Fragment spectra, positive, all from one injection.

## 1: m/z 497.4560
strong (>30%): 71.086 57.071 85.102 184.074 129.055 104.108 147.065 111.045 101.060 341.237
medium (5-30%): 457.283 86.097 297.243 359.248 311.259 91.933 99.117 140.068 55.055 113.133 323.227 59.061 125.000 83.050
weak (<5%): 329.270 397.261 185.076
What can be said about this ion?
Low-mass fragments fit 113.133 C8H17+, 104.108 C5H14NO+, 99.117 C7H15+, 86.097 C5H12N+, 85.102 C6H13+, 71.086 C5H11+, 59.061 C2H7N2+, 57.071 C4H9+, 55.055 C4H7+. Formula: undetermined. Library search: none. Eluted at 6.6 min.

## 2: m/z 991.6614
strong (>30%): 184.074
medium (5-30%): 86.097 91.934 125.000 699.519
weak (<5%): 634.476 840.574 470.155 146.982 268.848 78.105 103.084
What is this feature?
Likely the lipid LPC 16:0 (C24H50NO7P, [2M+H]+). Another ion of the same compound would help confirm this. Eluted at 6.6 min.
Peaks:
  m/z 634.476 C34H70NO5P2+
  m/z 184.074 C5H15NO4P+
  m/z 86.097 C5H12N+

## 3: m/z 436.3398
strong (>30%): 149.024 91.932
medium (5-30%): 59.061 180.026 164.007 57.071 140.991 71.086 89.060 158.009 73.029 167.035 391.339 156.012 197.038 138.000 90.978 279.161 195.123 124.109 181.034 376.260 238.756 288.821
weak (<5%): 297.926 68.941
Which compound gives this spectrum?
[M+NH4]+ of C26H42O4; a weak lead is Diisononyl phthalate, CC(C)CCCCCCOC(=O)c1ccccc1C(=O)OCCCCCCC(C)C or something close to it. A better scan would help confirm this. Eluted at 6.5 min.
Candidates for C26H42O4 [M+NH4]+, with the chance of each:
  Diisononyl phthalate, CC(C)CCCCCCOC(=O)c1ccccc1C(=O)OCCCCCCC(C)C (0.21)
  Dinonyl phthalate, CCCCCCCCCOC(=O)c1ccccc1C(=O)OCCCCCCCCC (0.07)
  2-O-heptan-4-yl 1-O-undecyl benzene-1,2-dicarboxylate, CCCCCCCCCCCOC(=O)c1ccccc1C(=O)OC(CCC)CCC (0.06)
  Octyl decyl phthalate, CCCCCCCCCCOC(=O)c1ccccc1C(=O)OCCCCCCCC (0.05)
  2-octadecoxycarbonylbenzoic acid, CCCCCCCCCCCCCCCCCCOC(=O)c1ccccc1C(=O)O (0.03)
  none of these (0.58)
Peaks:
  m/z 279.161 C16H23O4+
  m/z 167.035 C8H7O4+
  m/z 149.024 C8H5O3+
  m/z 73.029 C3H5O2+
  m/z 71.086 C5H11+
  m/z 57.071 C4H9+

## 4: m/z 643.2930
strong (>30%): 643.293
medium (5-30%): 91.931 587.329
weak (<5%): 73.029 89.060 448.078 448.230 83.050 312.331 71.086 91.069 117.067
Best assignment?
Best ion formula, uncertain: C33H50NaO7P2+. Another ion of the same compound would help confirm this. Eluted at 6.7 min.

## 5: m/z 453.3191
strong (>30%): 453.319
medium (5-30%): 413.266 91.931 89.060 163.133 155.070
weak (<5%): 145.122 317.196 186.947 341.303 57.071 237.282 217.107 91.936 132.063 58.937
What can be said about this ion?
Best ion formula, uncertain: C24H46NaO6+. A better scan would help confirm this. Eluted at 6.7 min.
Peaks:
  m/z 453.319 C24H46NaO6+ precursor
  m/z 341.303 C21H41O3+
  m/z 163.133 C8H19O3+
  m/z 145.122 C8H17O2+
  m/z 57.071 C4H9+

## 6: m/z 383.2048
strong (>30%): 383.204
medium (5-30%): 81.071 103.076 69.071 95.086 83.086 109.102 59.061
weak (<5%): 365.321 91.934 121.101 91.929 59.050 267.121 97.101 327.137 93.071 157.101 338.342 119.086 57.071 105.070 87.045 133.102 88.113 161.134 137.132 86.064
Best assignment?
[M+Na]+ of C18H32O7, probably Tributyl citrate, CCCCOC(=O)CC(O)(CC(=O)OCCCC)C(=O)OCCCC. A better scan would help confirm this. Eluted at 6.5 min.
Candidates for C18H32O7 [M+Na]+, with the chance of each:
  Tributyl citrate, CCCCOC(=O)CC(O)(CC(=O)OCCCC)C(=O)OCCCC (0.74)
  none of these (0.26)
Peaks:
  m/z 383.204 C18H32NaO7+ precursor
  m/z 267.121 C12H20NaO5+
  m/z 161.134 C12H17+
  m/z 157.101 C12H13+
  m/z 133.102 C10H13+
  m/z 121.101 C9H13+
  m/z 119.086 C9H11+
  m/z 109.102 C8H13+
  m/z 105.070 C8H9+
  m/z 103.076 C5H11O2+
  m/z 97.101 C7H13+
  m/z 95.086 C7H11+
  m/z 93.071 C7H9+
  m/z 87.045 C4H7O2+
  m/z 83.086 C6H11+
  m/z 81.071 C6H9+
  m/z 69.071 C5H9+
  m/z 59.050 C3H7O+
  m/z 57.071 C4H9+

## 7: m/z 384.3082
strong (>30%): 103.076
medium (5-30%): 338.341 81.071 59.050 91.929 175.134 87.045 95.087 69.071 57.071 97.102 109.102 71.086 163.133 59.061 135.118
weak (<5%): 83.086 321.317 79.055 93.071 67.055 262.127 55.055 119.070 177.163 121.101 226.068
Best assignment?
Low-mass fragments fit 163.133 C8H19O3+, 135.118 C10H15+, 109.102 C8H13+, 97.102 C7H13+, 95.087 C7H11+, 87.045 C4H7O2+, 81.071 C6H9+, 71.086 C5H11+, 69.071 C5H9+, 59.061 C2H7N2+, 59.050 C3H7O+, 57.071 C4H9+. Candidate ion formulas, none certain: C22H42NO4+ (score 0.27, explains 83%). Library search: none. Eluted at 6.7 min.

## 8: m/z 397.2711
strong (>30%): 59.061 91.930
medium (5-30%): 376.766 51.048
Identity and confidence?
Ion formula C21H42KO4+; adduct and structure open. Another ion of the same compound would help confirm this. Much of the strong signal is not assigned to this ion. Eluted at 6.6 min.

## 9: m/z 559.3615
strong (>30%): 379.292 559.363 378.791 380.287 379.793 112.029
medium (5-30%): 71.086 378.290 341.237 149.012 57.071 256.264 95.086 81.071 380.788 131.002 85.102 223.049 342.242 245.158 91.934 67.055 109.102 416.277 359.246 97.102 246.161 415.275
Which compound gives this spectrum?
Low-mass fragments fit 109.102 C8H13+, 97.102 C7H13+, 85.102 C6H13+, 81.071 C6H9+, 71.086 C5H11+, 67.055 C5H7+, 57.071 C4H9+. Formula: undetermined. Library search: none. Eluted at 6.6 min.

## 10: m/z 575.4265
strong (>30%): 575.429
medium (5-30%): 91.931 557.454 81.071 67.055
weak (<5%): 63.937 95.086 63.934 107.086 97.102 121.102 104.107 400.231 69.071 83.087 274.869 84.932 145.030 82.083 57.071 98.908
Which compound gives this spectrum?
Low-mass fragments fit 121.102 C9H13+, 107.086 C8H11+, 104.107 C5H14NO+, 97.102 C7H13+, 83.087 C6H11+, 81.071 C6H9+, 69.071 C5H9+, 67.055 C5H7+, 57.071 C4H9+. Formula: undetermined. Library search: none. Eluted at 6.7 min.

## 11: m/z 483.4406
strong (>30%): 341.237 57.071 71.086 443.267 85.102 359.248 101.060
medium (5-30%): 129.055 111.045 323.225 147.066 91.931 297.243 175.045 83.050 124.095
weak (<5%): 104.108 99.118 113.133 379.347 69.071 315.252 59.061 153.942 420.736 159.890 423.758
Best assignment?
C30H59O4+; most likely C30H58O4 as [M+H]+. No structure assigned. Likely class: Fatty Acyls. Eluted at 6.7 min.
Candidates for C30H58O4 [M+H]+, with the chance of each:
  bis(10-methylundecyl) hexanedioate, CC(C)CCCCCCCCCOC(=O)CCCCC(=O)OCCCCCCCCCC(C)C (0.17)
  didodecyl hexanedioate, CCCCCCCCCCCCOC(=O)CCCCC(=O)OCCCCCCCCCCCC (0.15)
  bis(2-ethyldecyl) hexanedioate, CCCCCCCCC(CC)COC(=O)CCCCC(=O)OCC(CC)CCCCCCCC (0.05)
  bis(2-butyloctyl) hexanedioate, CCCCCCC(CCCC)COC(=O)CCCCC(=O)OCC(CCCC)CCCCCC (0.04)
  none of these (0.59)
Peaks:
  m/z 297.243 C18H33O3+
  m/z 147.066 C6H11O4+
  m/z 129.055 C6H9O3+
  m/z 113.133 C8H17+
  m/z 111.045 C6H7O2+
  m/z 101.060 C5H9O2+
  m/z 99.118 C7H15+
  m/z 85.102 C6H13+
  m/z 83.050 C5H7O+
  m/z 71.086 C5H11+
  m/z 57.071 C4H9+

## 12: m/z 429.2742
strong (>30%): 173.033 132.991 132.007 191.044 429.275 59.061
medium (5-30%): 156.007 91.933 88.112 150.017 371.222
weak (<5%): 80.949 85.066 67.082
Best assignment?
Low-mass fragments fit 88.112 C5H14N+, 59.061 C2H7N2+. Formula: undetermined. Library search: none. Eluted at 6.5 min.

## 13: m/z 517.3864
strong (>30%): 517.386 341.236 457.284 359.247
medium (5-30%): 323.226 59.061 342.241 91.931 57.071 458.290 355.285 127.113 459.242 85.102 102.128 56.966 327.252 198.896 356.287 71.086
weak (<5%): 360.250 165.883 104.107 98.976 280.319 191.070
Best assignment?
Low-mass fragments fit 104.107 C5H14NO+, 102.128 C6H16N+, 85.102 C6H13+, 71.086 C5H11+, 59.061 C2H7N2+, 57.071 C4H9+. Formula: undetermined. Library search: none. Eluted at 6.6 min.

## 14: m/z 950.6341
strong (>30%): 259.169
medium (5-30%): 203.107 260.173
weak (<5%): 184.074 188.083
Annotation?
Best ion formula, uncertain: C56H88NO11+. Eluted at 6.6 min.
Peaks:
  m/z 259.169 C17H23O2+
  m/z 203.107 C13H15O2+

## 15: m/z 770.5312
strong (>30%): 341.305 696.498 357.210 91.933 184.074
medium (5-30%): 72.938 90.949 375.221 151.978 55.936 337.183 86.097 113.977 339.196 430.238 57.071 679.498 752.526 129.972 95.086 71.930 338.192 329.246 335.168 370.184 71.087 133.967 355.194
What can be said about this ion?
Low-mass fragments fit 95.086 C7H11+, 86.097 C5H12N+, 71.087 C5H11+, 57.071 C4H9+. Formula: undetermined. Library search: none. Eluted at 6.6 min.

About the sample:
Source: Homo sapiens
Instrument: Q-Exactive
Preparation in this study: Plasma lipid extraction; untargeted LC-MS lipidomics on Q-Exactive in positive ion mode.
Method: positive mode LC-MS, Q-Exactive
Material: plasma
Clinical group: early-stage lung cancer
Data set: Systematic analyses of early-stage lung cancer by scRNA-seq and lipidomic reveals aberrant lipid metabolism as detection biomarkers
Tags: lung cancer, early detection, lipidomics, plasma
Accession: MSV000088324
